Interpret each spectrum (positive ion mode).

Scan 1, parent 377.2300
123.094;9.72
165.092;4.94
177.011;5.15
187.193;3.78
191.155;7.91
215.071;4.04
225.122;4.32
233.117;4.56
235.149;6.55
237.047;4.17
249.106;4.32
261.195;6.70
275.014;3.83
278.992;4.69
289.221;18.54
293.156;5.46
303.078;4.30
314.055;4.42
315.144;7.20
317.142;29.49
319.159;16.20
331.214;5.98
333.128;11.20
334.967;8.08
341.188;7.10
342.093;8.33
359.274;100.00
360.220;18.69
Tentative composition C20H34NaO5+. A better scan would help confirm this. Much of the strong signal is not assigned to this ion. RT 0.4 min.

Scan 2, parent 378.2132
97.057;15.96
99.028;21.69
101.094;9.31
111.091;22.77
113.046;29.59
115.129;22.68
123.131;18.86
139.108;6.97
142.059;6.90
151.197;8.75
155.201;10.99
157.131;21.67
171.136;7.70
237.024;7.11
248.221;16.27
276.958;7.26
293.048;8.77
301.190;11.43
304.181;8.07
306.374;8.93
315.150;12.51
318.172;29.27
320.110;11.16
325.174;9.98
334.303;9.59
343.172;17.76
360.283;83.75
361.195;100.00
Tentative composition C17H32NO8+. A better scan would help confirm this. RT 0.8 min.

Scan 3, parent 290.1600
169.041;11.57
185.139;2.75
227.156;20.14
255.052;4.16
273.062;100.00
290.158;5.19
Composition C13H24NO6+; not identified further. A better scan would help confirm this. Much of the strong signal is not assigned to this ion. RT 0.9 min.

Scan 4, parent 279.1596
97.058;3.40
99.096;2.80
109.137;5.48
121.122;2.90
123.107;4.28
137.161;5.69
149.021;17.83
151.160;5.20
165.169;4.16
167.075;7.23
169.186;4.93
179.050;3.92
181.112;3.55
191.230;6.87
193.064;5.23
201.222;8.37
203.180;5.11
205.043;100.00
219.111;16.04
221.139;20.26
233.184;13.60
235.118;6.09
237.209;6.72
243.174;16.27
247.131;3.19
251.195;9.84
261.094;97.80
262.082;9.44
Tentative composition C16H23O4+. Much of the strong signal is not assigned to this ion. RT 1.2 min.

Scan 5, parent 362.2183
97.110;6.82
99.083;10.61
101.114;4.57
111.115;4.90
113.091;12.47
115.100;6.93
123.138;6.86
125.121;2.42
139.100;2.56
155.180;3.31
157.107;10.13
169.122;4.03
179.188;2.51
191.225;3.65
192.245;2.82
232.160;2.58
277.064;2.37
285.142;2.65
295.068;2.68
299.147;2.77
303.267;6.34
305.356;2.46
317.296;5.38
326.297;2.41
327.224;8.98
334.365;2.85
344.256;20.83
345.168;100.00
Composition C17H32NO7+; not identified further. A better scan would help confirm this. Much of the strong signal is not assigned to this ion. RT 1.3 min.

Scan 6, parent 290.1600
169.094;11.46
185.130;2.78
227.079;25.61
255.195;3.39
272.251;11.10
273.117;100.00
Tentative composition C13H24NO6+. A better scan would help confirm this. Much of the strong signal is not assigned to this ion. RT 1.4 min.

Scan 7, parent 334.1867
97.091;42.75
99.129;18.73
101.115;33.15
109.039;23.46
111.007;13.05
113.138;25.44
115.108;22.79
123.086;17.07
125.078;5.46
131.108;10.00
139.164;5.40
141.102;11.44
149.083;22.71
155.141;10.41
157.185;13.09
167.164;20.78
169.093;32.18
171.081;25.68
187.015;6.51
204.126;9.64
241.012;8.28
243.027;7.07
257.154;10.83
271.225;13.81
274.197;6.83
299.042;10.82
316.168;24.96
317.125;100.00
Tentative composition C15H28NO7+. A better scan would help confirm this. Much of the strong signal is not assigned to this ion. RT 1.7 min.

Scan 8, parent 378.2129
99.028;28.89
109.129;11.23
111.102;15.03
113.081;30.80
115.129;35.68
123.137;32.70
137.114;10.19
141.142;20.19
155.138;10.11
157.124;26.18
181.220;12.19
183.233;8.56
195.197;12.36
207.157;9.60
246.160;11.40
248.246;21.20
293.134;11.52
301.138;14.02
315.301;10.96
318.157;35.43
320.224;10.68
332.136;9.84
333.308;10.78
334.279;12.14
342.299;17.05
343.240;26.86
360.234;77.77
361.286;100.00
Tentative composition C17H32NO8+. A better scan would help confirm this. Much of the strong signal is not assigned to this ion. RT 1.8 min.

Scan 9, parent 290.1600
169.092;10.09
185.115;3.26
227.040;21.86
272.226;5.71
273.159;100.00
Composition C13H24NO6+; not identified further. A better scan would help confirm this. RT 1.9 min.

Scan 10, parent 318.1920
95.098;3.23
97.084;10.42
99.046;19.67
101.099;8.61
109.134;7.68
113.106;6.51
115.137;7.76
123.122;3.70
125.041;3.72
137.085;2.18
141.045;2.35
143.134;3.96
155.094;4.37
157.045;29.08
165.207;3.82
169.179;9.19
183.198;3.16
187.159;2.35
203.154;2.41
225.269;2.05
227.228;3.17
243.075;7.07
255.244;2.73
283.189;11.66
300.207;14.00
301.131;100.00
Composition C15H28NO6+; not identified further. A better scan would help confirm this. Much of the strong signal is not assigned to this ion. RT 1.9 min.

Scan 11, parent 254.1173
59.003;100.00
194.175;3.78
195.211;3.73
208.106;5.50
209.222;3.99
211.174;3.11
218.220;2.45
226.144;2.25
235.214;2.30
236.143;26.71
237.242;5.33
Tentative composition C16H16NO2+. A better scan would help confirm this. Much of the strong signal is not assigned to this ion. RT 2.3 min.

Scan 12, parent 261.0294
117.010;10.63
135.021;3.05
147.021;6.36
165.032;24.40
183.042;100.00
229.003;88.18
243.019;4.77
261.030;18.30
Reads as metal adduct ion. RT 2.3 min.

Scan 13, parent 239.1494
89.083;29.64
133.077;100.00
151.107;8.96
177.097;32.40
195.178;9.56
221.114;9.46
Tentative composition C10H23O6+. A better scan would help confirm this. Much of the strong signal is not assigned to this ion. RT 2.4 min.

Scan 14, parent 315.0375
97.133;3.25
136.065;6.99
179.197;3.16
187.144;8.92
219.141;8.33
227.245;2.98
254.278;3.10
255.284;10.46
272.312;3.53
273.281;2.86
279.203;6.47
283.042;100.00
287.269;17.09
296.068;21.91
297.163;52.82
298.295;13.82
Tentative composition C7H18NaO8P2+. A better scan would help confirm this. RT 2.4 min.

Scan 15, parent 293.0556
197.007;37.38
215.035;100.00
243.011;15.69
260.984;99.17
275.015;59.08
Tentative composition C7H19O8P2+. This ion alone may not settle the call. Much of the strong signal is not assigned to this ion. RT 2.5 min.

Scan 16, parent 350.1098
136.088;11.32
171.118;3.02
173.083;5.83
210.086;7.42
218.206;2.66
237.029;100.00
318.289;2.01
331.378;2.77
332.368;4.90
Small ions: 173.083 C9H9N4+. Formula candidates: C14H16N5O6+, score 0.34. RT 2.6 min.

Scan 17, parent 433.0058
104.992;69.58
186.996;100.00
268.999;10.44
Reads as salt cluster ion (C10H15O10Na6+). RT 2.6 min.

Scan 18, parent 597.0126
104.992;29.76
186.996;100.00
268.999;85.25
Reads as salt cluster ion (C14H21O14Na8+). RT 2.6 min.

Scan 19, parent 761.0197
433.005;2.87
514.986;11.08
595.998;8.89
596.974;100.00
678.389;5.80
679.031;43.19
Reads as salt cluster ion (C18H27O18Na10+). A better scan would help confirm this. RT 2.7 min.

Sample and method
MS platform: LTQ Velos ETD
Preparation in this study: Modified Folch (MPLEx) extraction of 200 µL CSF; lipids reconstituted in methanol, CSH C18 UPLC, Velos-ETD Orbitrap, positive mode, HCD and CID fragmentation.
Method: lipidomics LC-MS/MS positive mode
Run type: pooled QC
Project: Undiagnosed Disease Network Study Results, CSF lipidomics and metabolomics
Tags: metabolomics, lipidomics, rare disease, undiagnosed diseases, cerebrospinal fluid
